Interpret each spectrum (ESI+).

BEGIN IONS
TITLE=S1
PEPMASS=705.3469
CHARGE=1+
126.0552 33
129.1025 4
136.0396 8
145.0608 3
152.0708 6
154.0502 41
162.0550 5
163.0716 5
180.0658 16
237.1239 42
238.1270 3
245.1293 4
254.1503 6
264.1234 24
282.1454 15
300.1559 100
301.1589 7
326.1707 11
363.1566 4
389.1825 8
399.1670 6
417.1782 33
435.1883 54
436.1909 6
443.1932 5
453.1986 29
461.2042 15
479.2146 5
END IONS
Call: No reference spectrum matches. Formula: undetermined. Fragments with one fitting formula: 154.0502 C7H8NO3+, 152.0708 C8H10NO2+, 126.0552 C6H8NO2+. Retention time: 202 s.

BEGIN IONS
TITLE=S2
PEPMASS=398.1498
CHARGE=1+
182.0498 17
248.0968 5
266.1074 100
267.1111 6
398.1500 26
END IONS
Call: Likely 2-Methylthioribosyl-trans-zeatin, CSc1nc(NCC=C(C)CO)c2ncn(C3OC(CO)C(O)C3O)c2n1 (C16H23N5O5S, [M+H]+). Retention time: 194 s.
Possible structures for C16H23N5O5S [M+H]+ (probability): 2-Methylthioribosyl-trans-zeatin, CSc1nc(NCC=C(C)CO)c2ncn(C3OC(CO)C(O)C3O)c2n1, p=0.71 | none of these, p=0.29
Peaks: 182.0498: C6H8N5S+ | 248.0968: C11H14N5S+ (loss of C5H10O5) | 266.1074: C11H16N5OS+ (*n1cnc2c(NCC=C(C)CO)nc(SC)nc21) | 398.1500: C16H24N5O5S+ (precursor)

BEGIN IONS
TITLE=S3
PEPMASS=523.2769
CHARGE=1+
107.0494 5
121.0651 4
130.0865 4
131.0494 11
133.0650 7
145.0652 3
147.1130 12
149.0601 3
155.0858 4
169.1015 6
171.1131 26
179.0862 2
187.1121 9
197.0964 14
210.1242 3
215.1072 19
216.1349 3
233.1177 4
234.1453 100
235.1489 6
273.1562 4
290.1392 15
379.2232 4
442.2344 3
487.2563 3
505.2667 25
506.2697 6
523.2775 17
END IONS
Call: Best ion formula, uncertain: C25H39N4O8+. Retention time: 220 s.
Peaks: 107.0494: C7H7O+ | 130.0865: C6H12NO2+ | 131.0494: C9H7O+ | 133.0650: C9H9O+ | 147.1130: C6H15N2O2+ | 155.0858: C12H11+ | 169.1015: C13H13+ | 171.1131: C8H15N2O2+ | 187.1121: C13H15O+ | 197.0964: C14H13O+ | 215.1072: C14H15O2+ | 234.1453: C9H20N3O4+ | 290.1392: C16H20NO4+ | 505.2667: C25H37N4O7+ (loss of H2O) | 523.2775: C25H39N4O8+ (precursor)

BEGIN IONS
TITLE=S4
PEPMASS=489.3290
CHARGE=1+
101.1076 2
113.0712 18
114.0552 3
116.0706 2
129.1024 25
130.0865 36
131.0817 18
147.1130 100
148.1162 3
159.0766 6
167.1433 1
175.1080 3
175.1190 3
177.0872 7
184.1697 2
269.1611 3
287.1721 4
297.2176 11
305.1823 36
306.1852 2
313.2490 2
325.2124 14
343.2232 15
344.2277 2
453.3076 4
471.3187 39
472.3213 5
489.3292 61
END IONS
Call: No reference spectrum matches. Candidate ion formulas, none certain: C23H45N4O7+ (score 0.37, explains 95%). Mass differences fit H2O to 471.3187. Fragments with one fitting formula: 159.0766 C6H11N2O3+, 147.1130 C6H15N2O2+, 131.0817 C5H11N2O2+, 130.0865 C6H12NO2+, 129.1024 C6H13N2O+, 113.0712 C5H9N2O+. Retention time: 210 s.

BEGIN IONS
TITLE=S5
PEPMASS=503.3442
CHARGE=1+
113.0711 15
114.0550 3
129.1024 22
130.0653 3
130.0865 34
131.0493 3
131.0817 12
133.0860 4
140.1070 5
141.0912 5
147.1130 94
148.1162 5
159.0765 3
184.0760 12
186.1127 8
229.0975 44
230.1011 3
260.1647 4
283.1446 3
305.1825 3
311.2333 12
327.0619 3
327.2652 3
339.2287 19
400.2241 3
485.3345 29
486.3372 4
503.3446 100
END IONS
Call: Best ion formula, uncertain: C24H47N4O7+. Retention time: 206 s.
Peaks: 113.0711: C5H9N2O+ | 129.1024: C6H13N2O+ | 130.0865: C6H12NO2+ | 131.0817: C5H11N2O2+ | 140.1070: C8H14NO+ | 141.0912: C8H13O2+ | 147.1130: C6H15N2O2+ | 184.0760: C12H10NO+ | 186.1127: C9H16NO3+ | 229.0975: C13H13N2O2+ | 260.1647: C16H22NO2+ | 311.2333: C17H31N2O3+ (loss of C7H16N2O4) | 339.2287: C18H31N2O4+ (loss of C6H16N2O3) | 485.3345: C24H45N4O6+ (loss of H2O) | 503.3446: C24H47N4O7+ (precursor)

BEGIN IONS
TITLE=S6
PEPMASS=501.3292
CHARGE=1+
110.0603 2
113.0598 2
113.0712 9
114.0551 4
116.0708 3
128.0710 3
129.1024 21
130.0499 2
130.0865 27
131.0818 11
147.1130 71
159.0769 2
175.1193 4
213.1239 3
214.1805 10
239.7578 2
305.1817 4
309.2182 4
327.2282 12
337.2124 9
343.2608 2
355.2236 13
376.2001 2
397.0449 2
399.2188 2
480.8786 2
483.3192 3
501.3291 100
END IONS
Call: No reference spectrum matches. Candidate ion formulas, none certain: C24H45N4O7+ (score 0.30, explains 100%). Fragments with one fitting formula: 147.1130 C6H15N2O2+, 130.0865 C6H12NO2+, 129.1024 C6H13N2O+, 114.0551 C5H8NO2+, 113.0712 C5H9N2O+. Retention time: 211 s.

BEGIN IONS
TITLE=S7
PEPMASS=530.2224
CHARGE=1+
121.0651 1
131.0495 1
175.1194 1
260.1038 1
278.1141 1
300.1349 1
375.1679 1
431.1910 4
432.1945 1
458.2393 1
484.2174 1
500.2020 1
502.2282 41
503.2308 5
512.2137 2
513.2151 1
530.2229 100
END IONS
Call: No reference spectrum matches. Candidate ion formulas, none certain: C24H36NO12+ (score 0.88, explains 79%). If right, neutral C24H35NO12, [M+H]+. If C24H36NO12+: fragment formulas: 512.2137 C24H34NO11+, 502.2282 C23H36NO11+, 431.1910 C20H31O10+. Mass differences fit CO to 502.2282. Retention time: 203 s.

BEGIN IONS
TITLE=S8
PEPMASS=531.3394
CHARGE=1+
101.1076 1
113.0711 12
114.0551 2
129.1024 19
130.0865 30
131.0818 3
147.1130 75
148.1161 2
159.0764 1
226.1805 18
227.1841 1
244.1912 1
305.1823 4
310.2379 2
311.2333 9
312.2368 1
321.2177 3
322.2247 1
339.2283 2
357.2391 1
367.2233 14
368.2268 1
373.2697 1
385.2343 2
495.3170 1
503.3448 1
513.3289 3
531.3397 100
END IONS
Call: Best ion formula, uncertain: C25H47N4O8+. Retention time: 231 s.
Peaks: 113.0711: C5H9N2O+ | 129.1024: C6H13N2O+ | 130.0865: C6H12NO2+ | 147.1130: C6H15N2O2+ | 226.1805: C13H24NO2+ | 305.1823: C12H25N4O5+ | 311.2333: C17H31N2O3+ | 367.2233: C19H31N2O5+ (loss of C6H16N2O3) | 513.3289: C25H45N4O7+ (loss of H2O) | 531.3397: C25H47N4O8+ (precursor)

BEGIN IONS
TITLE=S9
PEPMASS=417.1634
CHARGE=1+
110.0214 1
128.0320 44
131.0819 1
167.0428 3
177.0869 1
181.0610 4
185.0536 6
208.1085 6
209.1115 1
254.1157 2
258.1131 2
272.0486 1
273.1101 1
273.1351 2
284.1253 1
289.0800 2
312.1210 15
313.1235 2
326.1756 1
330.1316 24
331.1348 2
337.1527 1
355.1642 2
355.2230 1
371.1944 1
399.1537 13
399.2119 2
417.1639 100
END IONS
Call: Best ion formula, uncertain: C19H26N2NaO7+. Retention time: 248 s.
Peaks: 128.0320: C3H7NNaO3+ | 167.0428: C5H8N2NaO3+ | 181.0610: C8H9N2O3+ | 185.0536: C5H10N2NaO4+ | 208.1085: C12H16O3+• | 254.1157: C14H17NNaO2+ (loss of C5H9NO5) | 289.0800: C12H14N2NaO5+ (loss of C7H12O2) | 312.1210: C16H19NNaO4+ (loss of C3H7NO3) | 330.1316: C16H21NNaO5+ (loss of C3H5NO2) | 355.1642: C18H24N2NaO4+ (loss of CH2O3) | 399.1537: C19H24N2NaO6+ (loss of H2O) | 417.1639: C19H26N2NaO7+ (precursor)

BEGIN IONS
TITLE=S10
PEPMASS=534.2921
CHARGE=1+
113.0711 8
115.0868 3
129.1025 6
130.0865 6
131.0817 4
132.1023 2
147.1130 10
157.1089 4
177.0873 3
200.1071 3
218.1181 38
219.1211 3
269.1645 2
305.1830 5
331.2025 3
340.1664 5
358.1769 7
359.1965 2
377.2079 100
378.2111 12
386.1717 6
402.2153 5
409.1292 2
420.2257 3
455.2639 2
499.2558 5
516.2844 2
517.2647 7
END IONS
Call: Ion C26H40N5O7+, likely [M+H]+ of C26H39N5O7; structure open. Class: Carboxylic acids and derivatives. Retention time: 215 s.
Peaks: 113.0711: C5H9N2O+ | 129.1025: C6H13N2O+ | 130.0865: C6H12NO2+ | 131.0817: C5H11N2O2+ | 147.1130: C6H15N2O2+ | 218.1181: C13H16NO2+ | 305.1830: C12H25N4O5+ | 340.1664: C19H22N3O3+ (loss of C7H18N2O4) | 358.1769: C19H24N3O4+ (loss of C7H16N2O3) | 377.2079: C20H29N2O5+ (loss of C6H11N3O2) | 386.1717: C20H24N3O5+ (loss of C6H16N2O2) | 499.2558: C26H35N4O6+ (loss of H2O + NH3) | 517.2647: C26H37N4O7+ (loss of NH3)

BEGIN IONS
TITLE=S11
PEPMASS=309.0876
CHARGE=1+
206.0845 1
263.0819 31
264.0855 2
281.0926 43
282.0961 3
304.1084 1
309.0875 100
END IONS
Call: Likely Flazin, O=C(O)c1cc2c([nH]c3ccccc32)c(-c2ccc(CO)o2)n1 (C17H12N2O4, [M+H]+). Retention time: 241 s.
Possible structures for C17H12N2O4 [M+H]+ (probability): Flazin, O=C(O)c1cc2c([nH]c3ccccc32)c(-c2ccc(CO)o2)n1, p=0.76 | none of these, p=0.24
Peaks: 263.0819: C16H11N2O2+ (loss of CH2O2) | 281.0926: C16H13N2O3+ (loss of CO) | 309.0875: C17H13N2O4+ (precursor)

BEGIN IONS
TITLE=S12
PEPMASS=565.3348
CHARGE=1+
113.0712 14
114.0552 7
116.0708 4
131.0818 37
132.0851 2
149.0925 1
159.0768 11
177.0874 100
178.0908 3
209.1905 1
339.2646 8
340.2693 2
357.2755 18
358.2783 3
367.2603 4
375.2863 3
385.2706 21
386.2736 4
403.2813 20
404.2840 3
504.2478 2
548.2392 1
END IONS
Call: Best ion formula, uncertain: C31H49O9+. This scan alone may not settle the call. Some main peaks are unassigned, so the spectrum may be mixed. Retention time: 262 s.

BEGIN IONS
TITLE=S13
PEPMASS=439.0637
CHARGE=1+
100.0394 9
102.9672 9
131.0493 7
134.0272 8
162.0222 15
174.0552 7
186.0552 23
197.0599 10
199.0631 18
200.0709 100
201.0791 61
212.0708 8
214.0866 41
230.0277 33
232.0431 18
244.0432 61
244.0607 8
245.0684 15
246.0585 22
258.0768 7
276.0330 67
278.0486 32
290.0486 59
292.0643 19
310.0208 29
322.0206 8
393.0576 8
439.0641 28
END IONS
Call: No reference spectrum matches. Candidate ion formulas, none certain: C18H19N2O7S2+ (score 0.25, explains 100%). Mass differences fit C5H7NO3 to 310.0208. Fragments with one fitting formula: 100.0394 C4H6NO2+. Retention time: 242 s.

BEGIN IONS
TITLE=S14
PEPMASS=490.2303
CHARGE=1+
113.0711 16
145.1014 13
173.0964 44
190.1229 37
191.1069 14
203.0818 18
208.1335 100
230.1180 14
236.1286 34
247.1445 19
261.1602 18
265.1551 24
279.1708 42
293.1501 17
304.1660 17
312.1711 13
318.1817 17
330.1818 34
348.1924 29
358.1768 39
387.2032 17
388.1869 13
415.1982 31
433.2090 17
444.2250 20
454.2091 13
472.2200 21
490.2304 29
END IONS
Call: Best ion formula, uncertain: C23H32N5O7+. Retention time: 217 s.
Peaks: 113.0711: C5H9N2O+ | 145.1014: C11H13+ | 173.0964: C12H13O+ | 190.1229: C12H16NO+ | 191.1069: C12H15O2+ | 203.0818: C11H11N2O2+ | 208.1335: C12H18NO2+ | 230.1180: C14H16NO2+ | 236.1286: C13H18NO3+ | 247.1445: C14H19N2O2+ | 261.1602: C15H21N2O2+ | 265.1551: C14H21N2O3+ | 279.1708: C15H23N2O3+ | 293.1501: C15H21N2O4+ (loss of C8H11N3O3) | 304.1660: C16H22N3O3+ (loss of C7H10N2O4) | 312.1711: C18H22N3O2+ (loss of C5H10N2O5) | 318.1817: C17H24N3O3+ (loss of C6H8N2O4) | 330.1818: C18H24N3O3+ (loss of C5H8N2O4) | 348.1924: C18H26N3O4+ (loss of C5H6N2O3) | 358.1768: C19H24N3O4+ (loss of C4H8N2O3) | 387.2032: C20H27N4O4+ (loss of C3H5NO3) | 388.1869: C20H26N3O5+ (loss of C3H6N2O2) | 415.1982: C21H27N4O5+ (loss of C2H5NO2) | 433.2090: C21H29N4O6+ (loss of C2H3NO) | 444.2250: C22H30N5O5+ (loss of CH2O2) | 454.2091: C23H28N5O5+ (loss of 2 H2O) | 472.2200: C23H30N5O6+ (loss of H2O) | 490.2304: C23H32N5O7+ (precursor)

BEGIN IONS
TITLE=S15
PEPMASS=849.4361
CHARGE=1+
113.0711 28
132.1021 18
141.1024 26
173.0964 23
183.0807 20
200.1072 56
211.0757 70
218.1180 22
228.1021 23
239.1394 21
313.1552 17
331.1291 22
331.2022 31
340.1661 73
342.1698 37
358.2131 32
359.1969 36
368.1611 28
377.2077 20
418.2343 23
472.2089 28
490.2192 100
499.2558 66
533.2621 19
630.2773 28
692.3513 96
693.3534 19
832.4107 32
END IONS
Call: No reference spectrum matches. Formula: undetermined. Mass differences fit NH3 to 832.4107. Fragments with one fitting formula: 141.1024 C7H13N2O+, 132.1021 C6H14NO2+, 113.0711 C5H9N2O+. Retention time: 204 s.

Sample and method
Organism or sample type: Streptomyces sp.
Mass spectrometer: Q Exactive
Sample metadata: method: C18 reversed phase, positive mode DDA, Q Exactive; material: culture extract; medium: ISP-2 agar; extract: methanol; time: 14 days
Project: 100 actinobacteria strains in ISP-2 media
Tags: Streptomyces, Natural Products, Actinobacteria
